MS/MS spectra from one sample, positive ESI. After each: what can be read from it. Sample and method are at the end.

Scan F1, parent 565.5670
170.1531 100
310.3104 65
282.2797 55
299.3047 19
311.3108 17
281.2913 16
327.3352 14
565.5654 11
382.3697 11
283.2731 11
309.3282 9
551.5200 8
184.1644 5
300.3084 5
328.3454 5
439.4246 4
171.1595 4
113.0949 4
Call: Tentative composition C36H73N2O2+. This scan alone may not settle the call. Elutes at 8.9 min.

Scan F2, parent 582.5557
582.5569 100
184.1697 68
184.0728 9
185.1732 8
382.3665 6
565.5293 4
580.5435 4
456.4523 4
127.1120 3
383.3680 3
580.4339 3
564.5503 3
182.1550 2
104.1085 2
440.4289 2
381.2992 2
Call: Candidate ion formulas, none certain: C35H72N3O3+, score 0.59. If right, neutral C35H71N3O3, [M+H]+. If C35H72N3O3+: fragment formulas: 565.5293 C35H69N2O3+, 456.4523 C27H58N3O2+, 184.1697 C11H22NO+, 127.1120 C8H15O+. Elutes at 9.1 min.

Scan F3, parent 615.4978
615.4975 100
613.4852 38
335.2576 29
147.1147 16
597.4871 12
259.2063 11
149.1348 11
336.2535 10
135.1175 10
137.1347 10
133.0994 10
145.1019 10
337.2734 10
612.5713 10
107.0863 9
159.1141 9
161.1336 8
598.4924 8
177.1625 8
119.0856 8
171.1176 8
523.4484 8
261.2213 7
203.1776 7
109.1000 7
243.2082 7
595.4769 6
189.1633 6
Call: Composition C39H67O5+; not identified further. Elutes at 9.1 min.

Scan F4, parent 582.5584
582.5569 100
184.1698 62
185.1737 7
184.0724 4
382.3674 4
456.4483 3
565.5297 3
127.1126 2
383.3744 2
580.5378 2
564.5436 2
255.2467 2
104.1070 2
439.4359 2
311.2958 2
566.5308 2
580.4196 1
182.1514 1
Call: Candidate ion formulas, none certain: C35H72N3O3+, score 0.59. If right, neutral C35H71N3O3, [M+H]+. If C35H72N3O3+: fragments: 565.5297 C35H69N2O3+, 382.3674 C24H48NO2+, 184.1698 C11H22NO+. Elutes at 9.1 min.

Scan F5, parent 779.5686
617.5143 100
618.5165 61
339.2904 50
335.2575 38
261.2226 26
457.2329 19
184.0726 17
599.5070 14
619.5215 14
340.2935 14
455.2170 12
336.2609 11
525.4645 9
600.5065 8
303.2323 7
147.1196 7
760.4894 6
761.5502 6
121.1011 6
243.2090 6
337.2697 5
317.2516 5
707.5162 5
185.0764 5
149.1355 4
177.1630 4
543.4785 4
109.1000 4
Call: Losses from the precursor: C6H10O5 to 617.5143, C6H12O6 to 599.5070. By mass alone: 121.1011 C9H13+. Elutes at 9.4 min.

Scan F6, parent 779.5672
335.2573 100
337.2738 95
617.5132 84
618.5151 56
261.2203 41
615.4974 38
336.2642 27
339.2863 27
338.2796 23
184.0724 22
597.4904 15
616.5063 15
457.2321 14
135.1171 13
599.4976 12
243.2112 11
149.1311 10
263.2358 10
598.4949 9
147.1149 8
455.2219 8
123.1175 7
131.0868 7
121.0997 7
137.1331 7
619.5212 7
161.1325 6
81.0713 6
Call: Losses from the precursor: C6H10O5 to 617.5132. By mass alone: 161.1325 C12H17+, 137.1331 C10H17+, 135.1171 C10H15+, 123.1175 C9H15+. Elutes at 9.5 min.

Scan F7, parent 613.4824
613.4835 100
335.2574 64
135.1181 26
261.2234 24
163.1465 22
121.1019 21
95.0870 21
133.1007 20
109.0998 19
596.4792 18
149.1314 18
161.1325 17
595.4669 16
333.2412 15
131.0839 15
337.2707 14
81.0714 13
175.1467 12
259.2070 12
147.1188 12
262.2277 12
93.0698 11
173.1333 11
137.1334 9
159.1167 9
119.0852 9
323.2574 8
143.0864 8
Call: Composition C39H65O5+; not identified further. This scan alone may not settle the call. Elutes at 9.6 min.

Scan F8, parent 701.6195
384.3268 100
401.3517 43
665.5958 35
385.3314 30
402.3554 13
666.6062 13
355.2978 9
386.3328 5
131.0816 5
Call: Tentative composition C44H81N2O4+. Likely class: Fatty Acyls. (p = 0.67). Elutes at 9.6 min.
Structure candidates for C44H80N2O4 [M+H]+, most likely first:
- CCCCCCC(O)CCCCCCCCCCC(=O)NCc1cccc(CNC(=O)CCCCCCCCCCC(O)CCCCCC)c1 (28%)
- CCCCCCC(O)CCCCCCCCCCC(=O)NCc1ccc(CNC(=O)CCCCCCCCCCC(O)CCCCCC)cc1 (17%)
- CCCCCCCC(O)CCCCCCCCCC(=O)NCc1cccc(CNC(=O)CCCCCCCCCC(O)CCCCCCC)c1 (3%)
- other (52%)
Peaks:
- 131.0816 C5H11N2O2+
- 384.3268 C26H42NO+
- 401.3517 C26H45N2O+
- 666.6062 C44H78N2O2+•

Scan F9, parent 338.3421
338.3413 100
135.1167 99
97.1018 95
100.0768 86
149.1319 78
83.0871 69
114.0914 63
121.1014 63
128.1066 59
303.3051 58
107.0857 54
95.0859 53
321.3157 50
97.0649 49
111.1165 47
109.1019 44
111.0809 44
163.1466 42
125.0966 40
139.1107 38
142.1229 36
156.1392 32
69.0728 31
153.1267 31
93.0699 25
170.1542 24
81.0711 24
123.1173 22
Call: A weak lead: FA 22:1 amide, C22H43NO, [M+H]+. (p = 0.50). Elutes at 9.7 min.
Peaks:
- 93.0699 C7H9+
- 95.0859 C7H11+
- 97.0649 C6H9O+
- 97.1018 C7H13+
- 100.0768 C5H10NO+
- 107.0857 C8H11+
- 109.1019 C8H13+
- 111.0809 C7H11O+
- 111.1165 C8H15+
- 114.0914 C6H12NO+
- 121.1014 C9H13+
- 123.1173 C9H15+
- 125.0966 C8H13O+
- 128.1066 C7H14NO+
- 135.1167 C10H15+
- 142.1229 C8H16NO+
- 149.1319 C11H17+
- 153.1267 C10H17O+
- 156.1392 C9H18NO+
- 170.1542 C10H20NO+
- 303.3051 C22H39+ (loss of H2O + NH3)
- 321.3157 C22H41O+ (loss of NH3)
- 338.3413 precursor

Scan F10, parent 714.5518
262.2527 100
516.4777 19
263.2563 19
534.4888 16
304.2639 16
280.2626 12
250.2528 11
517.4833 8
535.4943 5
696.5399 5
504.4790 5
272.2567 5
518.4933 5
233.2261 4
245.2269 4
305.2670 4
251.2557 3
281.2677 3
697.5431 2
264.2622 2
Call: A weak lead: HexCer 34:2;O3, C40H75NO9, [M+H]+. (p = 0.53). Elutes at 9.9 min.
Peaks:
- 233.2261 C17H29+
- 250.2528 C17H32N+
- 262.2527 C18H32N+
- 304.2639 C20H34NO+
- 504.4790 C33H62NO2+
- 516.4777 C34H62NO2+
- 518.4933 C34H64NO2+
- 534.4888 C34H64NO3+
- 696.5399 C40H74NO8+ (loss of H2O)

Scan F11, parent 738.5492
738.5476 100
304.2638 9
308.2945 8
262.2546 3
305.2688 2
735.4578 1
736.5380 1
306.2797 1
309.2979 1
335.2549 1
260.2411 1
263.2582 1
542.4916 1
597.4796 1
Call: Probably HexCer 34:1;O3, C40H77NO9, as [M+Na]+. This ion alone may not settle the call. (p = 0.85). Elutes at 10.1 min.
Peaks:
- 304.2638 C20H34NO+
- 306.2797 C20H36NO+
- 308.2945 C20H38NO+
- 335.2549 C19H36NaO3+
- 542.4916 C34H65NNaO2+
- 738.5476 precursor

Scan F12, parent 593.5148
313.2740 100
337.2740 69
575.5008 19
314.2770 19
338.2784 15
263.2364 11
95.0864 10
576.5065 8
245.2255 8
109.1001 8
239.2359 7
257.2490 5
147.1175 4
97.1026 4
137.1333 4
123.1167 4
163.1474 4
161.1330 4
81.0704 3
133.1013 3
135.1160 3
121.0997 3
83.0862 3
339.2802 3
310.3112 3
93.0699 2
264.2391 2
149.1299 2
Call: Tentative composition C37H69O5+. Elutes at 10.2 min.
Peaks:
- 95.0864 C7H11+
- 147.1175 C11H15+
- 263.2364 C18H31O+
- 313.2740 C19H37O3+
- 337.2740 C21H37O3+

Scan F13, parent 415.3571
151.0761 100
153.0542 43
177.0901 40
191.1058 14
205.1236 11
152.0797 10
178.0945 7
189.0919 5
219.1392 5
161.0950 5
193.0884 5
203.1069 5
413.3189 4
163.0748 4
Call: Tentative composition C28H47O2+. (p = 0.60). Elutes at 10.2 min.
Structure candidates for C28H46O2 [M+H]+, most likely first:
- CC(C)=CCCC(C)CCCC(C)CCCC1(C)CCc2c(C)c(O)cc(C)c2O1 (19%)
- CC(C)=CCCC(C)CCCC(C)CCCC1(C)CCc2cc(O)c(C)c(C)c2O1 (18%)
- other (63%)
Peaks:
- 151.0761 C9H11O2+
- 163.0748 C10H11O2+
- 189.0919 C12H13O2+
- 203.1069 C13H15O2+
- 205.1236 C13H17O2+
- 219.1392 C14H19O2+

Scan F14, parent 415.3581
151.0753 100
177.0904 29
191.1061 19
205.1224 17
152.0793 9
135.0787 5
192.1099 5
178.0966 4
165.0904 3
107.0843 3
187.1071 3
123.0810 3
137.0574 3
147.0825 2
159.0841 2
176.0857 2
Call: Candidate ion formulas, none certain: C28H47O2+, score 0.56. If C28H47O2+: fragments: 205.1224 C13H17O2+, 191.1061 C12H15O2+, 177.0904 C11H13O2+, 151.0753 C9H11O2+. Elutes at 10.3 min.

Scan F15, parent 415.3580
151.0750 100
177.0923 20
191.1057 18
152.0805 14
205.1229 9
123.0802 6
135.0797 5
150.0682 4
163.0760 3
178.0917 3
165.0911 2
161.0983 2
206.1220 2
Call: Tentative composition C28H47O2+. (p = 0.87). Elutes at 10.3 min.
Structure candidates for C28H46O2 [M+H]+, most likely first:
- CC(C)=CCCC(C)CCCC(C)CCCC1(C)CCc2cc(O)c(C)c(C)c2O1 (28%)
- CC(C)=CCCC(C)CCCC(C)CCCC1(C)CCc2c(C)c(O)cc(C)c2O1 (13%)
- other (59%)
Peaks:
- 123.0802 C8H11O+
- 135.0797 C9H11O+
- 151.0750 C9H11O2+
- 205.1229 C13H17O2+

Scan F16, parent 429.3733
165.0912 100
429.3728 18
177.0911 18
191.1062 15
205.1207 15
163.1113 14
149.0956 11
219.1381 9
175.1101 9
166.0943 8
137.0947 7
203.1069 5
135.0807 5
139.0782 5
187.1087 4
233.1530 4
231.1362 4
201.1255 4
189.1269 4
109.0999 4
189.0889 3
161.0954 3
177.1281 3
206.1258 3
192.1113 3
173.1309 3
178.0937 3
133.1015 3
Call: C29H49O2+; most likely C29H48O2 as [M+H]+. No structure assigned. Likely class: Prenol lipids. (p = 0.72). Elutes at 10.5 min.
Structure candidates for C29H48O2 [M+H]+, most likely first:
- C=C(C)CCCC(C)CCCC(C)CCCC1(C)CCc2c(C)c(O)c(C)c(C)c2O1 (30%)
- C=C(C)C(CCC(C)CCCC(C)C)CCC1(C)CCc2c(C)c(O)c(C)c(C)c2O1 (3%)
- other (67%)
Peaks:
- 135.0807 C9H11O+
- 149.0956 C10H13O+
- 163.1113 C11H15O+
- 165.0912 C10H13O2+
- 177.0911 C11H13O2+
- 191.1062 C12H15O2+
- 203.1069 C13H15O2+
- 219.1381 C14H19O2+
- 233.1530 C15H21O2+
- 429.3728 precursor

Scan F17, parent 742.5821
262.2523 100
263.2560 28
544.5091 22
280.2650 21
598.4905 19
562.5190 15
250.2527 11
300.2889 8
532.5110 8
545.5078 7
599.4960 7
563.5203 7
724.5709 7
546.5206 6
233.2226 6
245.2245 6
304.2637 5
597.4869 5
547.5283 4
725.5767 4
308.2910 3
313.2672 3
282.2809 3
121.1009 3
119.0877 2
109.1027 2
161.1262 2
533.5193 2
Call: Composition C42H80NO9+; not identified further. Elutes at 10.5 min.

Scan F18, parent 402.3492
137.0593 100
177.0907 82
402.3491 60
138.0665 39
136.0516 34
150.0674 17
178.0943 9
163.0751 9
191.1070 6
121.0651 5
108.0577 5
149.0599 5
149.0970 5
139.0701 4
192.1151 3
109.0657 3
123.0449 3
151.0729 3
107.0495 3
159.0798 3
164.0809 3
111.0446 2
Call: By mass alone: 138.0665 C6H8N3O+, 121.0651 C8H9O+. Elutes at 10.6 min.

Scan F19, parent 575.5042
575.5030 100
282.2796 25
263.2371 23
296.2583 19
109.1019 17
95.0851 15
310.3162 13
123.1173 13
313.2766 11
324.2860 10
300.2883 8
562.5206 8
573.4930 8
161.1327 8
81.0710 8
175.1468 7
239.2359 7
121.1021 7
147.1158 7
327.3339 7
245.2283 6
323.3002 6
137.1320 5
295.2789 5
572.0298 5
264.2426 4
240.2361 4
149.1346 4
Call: Tentative composition C37H67O4+. Elutes at 10.6 min.

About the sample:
Source given for the study: food metagenome
Instrument: maXis
Preparation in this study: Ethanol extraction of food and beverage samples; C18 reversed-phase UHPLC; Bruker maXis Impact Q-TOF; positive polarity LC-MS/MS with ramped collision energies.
Material: food and beverage
Method: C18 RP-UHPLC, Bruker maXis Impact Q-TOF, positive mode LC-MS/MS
Extract: ethanol
Data set: Global Foodomics dataset 3500
